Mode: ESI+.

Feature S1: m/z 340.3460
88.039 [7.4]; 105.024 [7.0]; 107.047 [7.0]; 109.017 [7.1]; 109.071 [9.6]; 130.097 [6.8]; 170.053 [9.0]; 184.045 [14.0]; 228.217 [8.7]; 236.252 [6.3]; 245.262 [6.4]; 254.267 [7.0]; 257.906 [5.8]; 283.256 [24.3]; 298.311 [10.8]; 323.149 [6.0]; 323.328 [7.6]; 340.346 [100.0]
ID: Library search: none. No confident formula. Low-mass fragments fit 130.097 C5H12N3O+, 88.039 C3H6NO2+. tR 6.3 min.

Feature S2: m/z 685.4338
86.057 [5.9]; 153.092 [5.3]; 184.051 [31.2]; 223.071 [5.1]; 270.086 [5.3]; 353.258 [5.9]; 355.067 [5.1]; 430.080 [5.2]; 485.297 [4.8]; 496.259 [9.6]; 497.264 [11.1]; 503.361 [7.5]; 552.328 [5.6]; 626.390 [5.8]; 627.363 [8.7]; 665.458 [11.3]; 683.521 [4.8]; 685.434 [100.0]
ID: Ion formula probably C42H63NaO4P+. Another ion of the same compound would help confirm this. tR 6.6 min.

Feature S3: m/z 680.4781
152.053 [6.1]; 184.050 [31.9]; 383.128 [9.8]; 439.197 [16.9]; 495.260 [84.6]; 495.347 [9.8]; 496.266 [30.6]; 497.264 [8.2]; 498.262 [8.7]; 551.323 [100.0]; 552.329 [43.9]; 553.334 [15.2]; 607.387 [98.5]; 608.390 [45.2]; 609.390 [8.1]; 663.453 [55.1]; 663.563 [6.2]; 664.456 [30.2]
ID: Ion formula probably C42H67NO4P+. This scan alone may not settle the call. tR 6.8 min.

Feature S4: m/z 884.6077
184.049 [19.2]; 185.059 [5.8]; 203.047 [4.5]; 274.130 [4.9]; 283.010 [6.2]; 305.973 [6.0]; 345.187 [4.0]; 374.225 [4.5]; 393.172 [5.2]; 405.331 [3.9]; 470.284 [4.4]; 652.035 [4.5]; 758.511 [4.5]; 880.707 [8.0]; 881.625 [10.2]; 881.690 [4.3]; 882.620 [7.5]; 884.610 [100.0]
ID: Ion formula C46H87NNaO13+; adduct and structure open. Another ion of the same compound would help confirm this. tR 6.8 min.

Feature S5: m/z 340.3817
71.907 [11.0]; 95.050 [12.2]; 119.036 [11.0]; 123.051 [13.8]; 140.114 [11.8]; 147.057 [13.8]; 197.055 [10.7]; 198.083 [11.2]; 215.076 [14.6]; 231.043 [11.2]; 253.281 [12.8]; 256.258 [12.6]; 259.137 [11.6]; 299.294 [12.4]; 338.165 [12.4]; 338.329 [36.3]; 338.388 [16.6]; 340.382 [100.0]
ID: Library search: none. No confident formula. Low-mass fragments fit 95.050 C6H7O+. tR 6.9 min.

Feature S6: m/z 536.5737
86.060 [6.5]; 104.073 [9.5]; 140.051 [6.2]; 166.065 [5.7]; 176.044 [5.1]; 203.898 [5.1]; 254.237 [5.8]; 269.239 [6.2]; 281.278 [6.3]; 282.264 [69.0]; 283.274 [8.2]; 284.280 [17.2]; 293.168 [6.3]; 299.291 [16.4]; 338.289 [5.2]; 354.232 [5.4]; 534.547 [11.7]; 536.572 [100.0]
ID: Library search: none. No confident formula. Low-mass fragments fit 140.051 C10H6N+, 86.060 C4H8NO+. tR 6.9 min.

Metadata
Source: Homo sapiens
Acquired on: maXis
Study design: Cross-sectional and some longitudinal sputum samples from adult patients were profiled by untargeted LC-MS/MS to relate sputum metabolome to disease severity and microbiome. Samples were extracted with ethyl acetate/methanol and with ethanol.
Material: sputum
Method: C18 reversed-phase, positive ESI, maXis qTOF
Study: Cross Sectional CF Sputum Samples
Repository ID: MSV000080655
